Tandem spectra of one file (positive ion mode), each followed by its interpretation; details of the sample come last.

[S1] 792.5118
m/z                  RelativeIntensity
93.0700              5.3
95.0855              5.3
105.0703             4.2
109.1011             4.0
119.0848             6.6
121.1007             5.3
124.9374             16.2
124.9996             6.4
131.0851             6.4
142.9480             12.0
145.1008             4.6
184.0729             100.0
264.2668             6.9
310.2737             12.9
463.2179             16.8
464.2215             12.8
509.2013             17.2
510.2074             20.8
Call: A weak lead: PS O-38:7, C44H74NO9P, [M+H]+. RT = 46.4 min.
Peak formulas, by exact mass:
  310.2737 C19H36NO2+
  264.2668 C18H34N+
  184.0729 C5H15NO4P+
  145.1008 C11H13+
  131.0851 C10H11+
  124.9996 C2H6O4P+
  121.1007 C9H13+
  119.0848 C9H11+
  109.1011 C8H13+
  105.0703 C8H9+
  95.0855 C7H11+
  93.0700 C7H9+

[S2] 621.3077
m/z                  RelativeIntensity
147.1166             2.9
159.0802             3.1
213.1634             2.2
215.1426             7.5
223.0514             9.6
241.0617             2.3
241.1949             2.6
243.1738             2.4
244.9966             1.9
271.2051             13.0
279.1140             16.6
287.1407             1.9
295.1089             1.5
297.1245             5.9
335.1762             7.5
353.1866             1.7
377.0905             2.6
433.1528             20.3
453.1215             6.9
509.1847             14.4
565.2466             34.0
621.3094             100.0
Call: Tentative composition C33H51O7P2+. A better scan would help confirm this. RT = 46.2 min.
Peak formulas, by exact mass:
  621.3094 C33H51O7P2+ (precursor)
  565.2466 C29H43O7P2+ (C4H8 lost)
  509.1847 C25H35O7P2+
  453.1215 C21H27O7P2+
  433.1528 C19H31O7P2+
  377.0905 C15H23O7P2+
  353.1866 C19H30O4P+
  335.1762 C19H28O3P+
  297.1245 C15H22O4P+
  295.1089 C15H20O4P+
  287.1407 C14H24O4P+
  279.1140 C15H20O3P+
  271.2051 C19H27O+
  244.9966 C5H11O7P2+
  243.1738 C17H23O+
  241.1949 C18H25+
  241.0617 C11H14O4P+
  223.0514 C11H12O3P+
  215.1426 C15H19O+
  213.1634 C16H21+
  159.0802 C11H11O+
  147.1166 C11H15+

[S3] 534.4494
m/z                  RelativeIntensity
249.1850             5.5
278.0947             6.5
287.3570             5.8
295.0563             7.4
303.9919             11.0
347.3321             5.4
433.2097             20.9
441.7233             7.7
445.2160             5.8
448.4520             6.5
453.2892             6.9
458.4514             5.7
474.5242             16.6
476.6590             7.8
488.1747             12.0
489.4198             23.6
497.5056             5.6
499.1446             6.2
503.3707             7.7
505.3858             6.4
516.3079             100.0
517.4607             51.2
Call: Tentative composition C33H60NO4+. A better scan would help confirm this. Much of the strong signal is not assigned to this ion. RT = 46.2 min

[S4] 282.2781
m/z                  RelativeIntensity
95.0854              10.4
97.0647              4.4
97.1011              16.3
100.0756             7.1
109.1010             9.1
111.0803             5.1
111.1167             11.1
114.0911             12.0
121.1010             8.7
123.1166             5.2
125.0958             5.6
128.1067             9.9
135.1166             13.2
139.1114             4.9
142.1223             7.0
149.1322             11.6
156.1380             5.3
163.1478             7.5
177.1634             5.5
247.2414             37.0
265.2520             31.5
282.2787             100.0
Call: A weak lead: FA 18:1 amide, C18H35NO, [M+H]+. RT = 46.0 min.
Peak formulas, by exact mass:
  282.2787 C18H36NO+ (precursor)
  265.2520 C18H33O+ (NH3 lost)
  247.2414 C18H31+ (H2O + NH3 lost)
  156.1380 C9H18NO+
  149.1322 C11H17+
  142.1223 C8H16NO+
  139.1114 C9H15O+
  135.1166 C10H15+
  128.1067 C7H14NO+
  125.0958 C8H13O+
  123.1166 C9H15+
  121.1010 C9H13+
  114.0911 C6H12NO+
  111.1167 C8H15+
  111.0803 C7H11O+
  109.1010 C8H13+
  100.0756 C5H10NO+
  97.1011 C7H13+
  97.0647 C6H9O+
  95.0854 C7H11+

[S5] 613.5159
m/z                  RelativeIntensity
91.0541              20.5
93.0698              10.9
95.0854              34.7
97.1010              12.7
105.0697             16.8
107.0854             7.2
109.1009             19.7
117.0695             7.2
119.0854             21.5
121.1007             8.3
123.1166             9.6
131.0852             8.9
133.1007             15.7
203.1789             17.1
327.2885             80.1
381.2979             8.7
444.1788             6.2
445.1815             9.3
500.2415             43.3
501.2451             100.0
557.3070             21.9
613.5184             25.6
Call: Tentative composition C40H69O4+. RT = 47.4 min.
Peak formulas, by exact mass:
  613.5184 C40H69O4+ (precursor)
  381.2979 C23H41O4+
  327.2885 C20H39O3+
  203.1789 C15H23+
  133.1007 C10H13+
  131.0852 C10H11+
  123.1166 C9H15+
  121.1007 C9H13+
  119.0854 C9H11+
  117.0695 C9H9+
  109.1009 C8H13+
  107.0854 C8H11+
  105.0697 C8H9+
  97.1010 C7H13+
  95.0854 C7H11+
  93.0698 C7H9+
  91.0541 C7H7+

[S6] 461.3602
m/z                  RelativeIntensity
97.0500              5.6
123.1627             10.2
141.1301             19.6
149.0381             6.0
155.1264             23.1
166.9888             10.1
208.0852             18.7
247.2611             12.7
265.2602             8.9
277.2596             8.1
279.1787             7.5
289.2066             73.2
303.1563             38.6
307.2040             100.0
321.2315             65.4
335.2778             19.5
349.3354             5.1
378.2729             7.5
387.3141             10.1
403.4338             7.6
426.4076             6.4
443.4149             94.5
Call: Tentative composition C29H49O4+. A better scan would help confirm this. Much of the strong signal is not assigned to this ion. RT = 45.8 min

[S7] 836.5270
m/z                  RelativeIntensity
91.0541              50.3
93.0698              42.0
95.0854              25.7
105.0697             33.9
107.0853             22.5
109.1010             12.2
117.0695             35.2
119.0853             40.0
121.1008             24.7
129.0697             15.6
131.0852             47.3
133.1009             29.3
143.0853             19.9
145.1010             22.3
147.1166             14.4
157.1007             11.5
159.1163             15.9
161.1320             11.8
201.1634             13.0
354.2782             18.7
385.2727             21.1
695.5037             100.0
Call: By mass alone: 161.1320 C12H17+, 159.1163 C12H15+, 157.1007 C12H13+, 147.1166 C11H15+, 145.1010 C11H13+, 143.0853 C11H11+, 133.1009 C10H13+, 131.0852 C10H11+, 129.0697 C10H9+, 121.1008 C9H13+, 119.0853 C9H11+, 117.0695 C9H9+, 109.1010 C8H13+, 107.0853 C8H11+, 105.0697 C8H9+, 95.0854 C7H11+, 93.0698 C7H9+, 91.0541 C7H7+. RT = 47.1 min

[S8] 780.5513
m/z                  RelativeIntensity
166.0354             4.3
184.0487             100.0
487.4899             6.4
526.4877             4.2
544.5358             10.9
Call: Tentative composition C44H79NO8P+. RT = 46.8 min

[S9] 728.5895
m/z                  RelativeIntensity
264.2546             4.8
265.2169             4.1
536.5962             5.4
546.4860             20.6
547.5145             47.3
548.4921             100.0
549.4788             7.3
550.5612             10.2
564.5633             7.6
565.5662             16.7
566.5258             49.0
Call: A weak lead: HexCer 36:2;O2, C42H79NO8, [M+H]+. What was isolated is the M+2 isotope of that ion. RT = 46.9 min

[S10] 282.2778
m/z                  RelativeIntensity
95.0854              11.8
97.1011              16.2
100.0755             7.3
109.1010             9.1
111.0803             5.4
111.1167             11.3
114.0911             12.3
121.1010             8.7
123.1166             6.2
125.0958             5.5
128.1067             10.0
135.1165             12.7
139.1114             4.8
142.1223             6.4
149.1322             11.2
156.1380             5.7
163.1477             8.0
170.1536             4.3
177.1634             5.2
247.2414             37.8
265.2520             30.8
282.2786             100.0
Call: A weak lead: FA 18:1 amide, C18H35NO, [M+H]+. RT = 47.1 min.
Peak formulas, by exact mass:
  282.2786 C18H36NO+ (precursor)
  265.2520 C18H33O+ (NH3 lost)
  247.2414 C18H31+ (H2O + NH3 lost)
  170.1536 C10H20NO+
  156.1380 C9H18NO+
  149.1322 C11H17+
  142.1223 C8H16NO+
  139.1114 C9H15O+
  135.1165 C10H15+
  128.1067 C7H14NO+
  125.0958 C8H13O+
  123.1166 C9H15+
  121.1010 C9H13+
  114.0911 C6H12NO+
  111.1167 C8H15+
  111.0803 C7H11O+
  109.1010 C8H13+
  100.0755 C5H10NO+
  97.1011 C7H13+
  95.0854 C7H11+

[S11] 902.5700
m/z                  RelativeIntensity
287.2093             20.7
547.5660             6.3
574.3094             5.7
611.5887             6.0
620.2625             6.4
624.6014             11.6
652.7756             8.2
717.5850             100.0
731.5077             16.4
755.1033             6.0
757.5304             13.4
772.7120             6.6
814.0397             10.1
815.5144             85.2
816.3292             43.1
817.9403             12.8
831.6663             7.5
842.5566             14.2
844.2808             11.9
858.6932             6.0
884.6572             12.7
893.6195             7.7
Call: Tentative composition C47H85NO13P+. A better scan would help confirm this. RT = 46.8 min

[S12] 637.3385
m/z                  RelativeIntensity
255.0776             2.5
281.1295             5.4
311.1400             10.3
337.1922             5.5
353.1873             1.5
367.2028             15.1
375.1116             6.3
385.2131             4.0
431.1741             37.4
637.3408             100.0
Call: Candidate ion formulas, none certain: C34H55O7P2+, score 0.34. RT = 46.7 min

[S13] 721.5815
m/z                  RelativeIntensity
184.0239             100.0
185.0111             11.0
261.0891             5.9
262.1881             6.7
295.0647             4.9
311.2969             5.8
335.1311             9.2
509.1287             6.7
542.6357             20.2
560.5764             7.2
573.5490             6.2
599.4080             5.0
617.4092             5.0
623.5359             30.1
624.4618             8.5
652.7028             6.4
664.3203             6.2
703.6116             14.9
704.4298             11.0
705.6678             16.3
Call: Tentative composition C39H82N2O7P+. A better scan would help confirm this. RT = 46.7 min

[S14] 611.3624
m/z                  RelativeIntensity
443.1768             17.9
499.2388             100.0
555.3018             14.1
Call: Tentative composition C40H52O3P+. RT = 47.0 min.
Peak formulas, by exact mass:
  555.3018 C36H44O3P+ (C4H8 lost)
  499.2388 C32H36O3P+
  443.1768 C28H28O3P+
Structure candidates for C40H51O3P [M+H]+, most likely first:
  CC(C)(C)c1ccc(OP(Oc2ccc(-c3ccccc3)cc2)Oc2ccc(C(C)(C)C)cc2C(C)(C)C)c(C(C)(C)C)c1 (in silico) 0.10
  other 0.90

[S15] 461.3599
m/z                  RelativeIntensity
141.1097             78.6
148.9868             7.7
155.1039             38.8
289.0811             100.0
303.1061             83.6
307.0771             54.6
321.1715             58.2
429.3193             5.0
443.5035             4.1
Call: Tentative composition C29H49O4+. Another ion of the same compound would help confirm this. Much of the strong signal is not assigned to this ion. RT = 46.8 min

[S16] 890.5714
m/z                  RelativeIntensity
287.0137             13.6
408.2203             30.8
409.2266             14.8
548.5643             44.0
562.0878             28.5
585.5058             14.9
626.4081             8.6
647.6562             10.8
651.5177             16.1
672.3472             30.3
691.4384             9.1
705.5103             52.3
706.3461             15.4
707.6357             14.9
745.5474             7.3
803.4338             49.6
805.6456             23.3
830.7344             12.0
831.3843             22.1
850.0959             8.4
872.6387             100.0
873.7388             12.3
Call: Tentative composition C46H85NO13P+. Another ion of the same compound would help confirm this. Much of the strong signal is not assigned to this ion. RT = 47.3 min

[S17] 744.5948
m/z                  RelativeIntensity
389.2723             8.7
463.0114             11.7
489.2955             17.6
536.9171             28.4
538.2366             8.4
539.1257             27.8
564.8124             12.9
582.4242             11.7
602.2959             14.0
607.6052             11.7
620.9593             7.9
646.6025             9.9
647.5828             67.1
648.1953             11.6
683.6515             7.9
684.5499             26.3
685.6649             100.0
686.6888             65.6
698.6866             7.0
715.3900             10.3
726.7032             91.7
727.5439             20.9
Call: Tentative composition C42H82NO9+. A better scan would help confirm this. RT = 46.7 min

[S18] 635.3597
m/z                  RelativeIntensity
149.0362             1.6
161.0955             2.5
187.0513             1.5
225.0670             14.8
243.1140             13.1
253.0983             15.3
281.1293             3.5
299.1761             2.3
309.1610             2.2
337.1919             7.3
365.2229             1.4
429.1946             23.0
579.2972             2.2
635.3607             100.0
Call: Candidate ion formulas, none certain: C35H57O6P2+, score 0.34. RT = 46.1 min

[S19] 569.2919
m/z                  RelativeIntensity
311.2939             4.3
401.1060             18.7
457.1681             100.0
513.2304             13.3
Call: Losses from the precursor: C4H8 to 513.2304. Candidate ion formulas, none certain: C29H45O11+, score 0.49. RT = 46.6 min

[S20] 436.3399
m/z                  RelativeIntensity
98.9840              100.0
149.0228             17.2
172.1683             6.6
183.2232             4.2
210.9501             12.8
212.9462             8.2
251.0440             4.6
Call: Tentative composition C26H46NO4+. Much of the strong signal is not assigned to this ion. RT = 46.5 min

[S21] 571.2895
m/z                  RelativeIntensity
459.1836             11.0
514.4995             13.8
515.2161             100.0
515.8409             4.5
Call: Tentative composition C27H50NaO7P2+. A better scan would help confirm this. Much of the strong signal is not assigned to this ion. RT = 46.8 min

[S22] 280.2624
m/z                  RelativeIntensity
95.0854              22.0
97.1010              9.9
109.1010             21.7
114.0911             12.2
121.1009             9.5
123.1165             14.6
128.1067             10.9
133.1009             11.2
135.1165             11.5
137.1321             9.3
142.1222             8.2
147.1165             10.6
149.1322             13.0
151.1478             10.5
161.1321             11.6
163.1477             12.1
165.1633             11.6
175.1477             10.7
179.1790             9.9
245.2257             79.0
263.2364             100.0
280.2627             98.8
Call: Probably FA 18:2 amide, C18H33NO, as [M+H]+. RT = 46.0 min.
Peak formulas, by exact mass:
  280.2627 C18H34NO+ (precursor)
  263.2364 C18H31O+ (NH3 lost)
  245.2257 C18H29+ (H2O + NH3 lost)
  179.1790 C13H23+
  165.1633 C12H21+
  163.1477 C12H19+
  151.1478 C11H19+
  149.1322 C11H17+
  147.1165 C11H15+
  142.1222 C8H16NO+
  137.1321 C10H17+
  135.1165 C10H15+
  133.1009 C10H13+
  128.1067 C7H14NO+
  123.1165 C9H15+
  121.1009 C9H13+
  114.0911 C6H12NO+
  109.1010 C8H13+
  97.1010 C7H13+
  95.0854 C7H11+

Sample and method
Sample origin: Mus musculus
Instrument: LTQ Orbitrap Velos
Time: 1 days
Material: brain cortex
Treatment: mock (PBS)
Extract: MPLEx chloroform/methanol, lipid phase
Strain: C57BL/6J
Method: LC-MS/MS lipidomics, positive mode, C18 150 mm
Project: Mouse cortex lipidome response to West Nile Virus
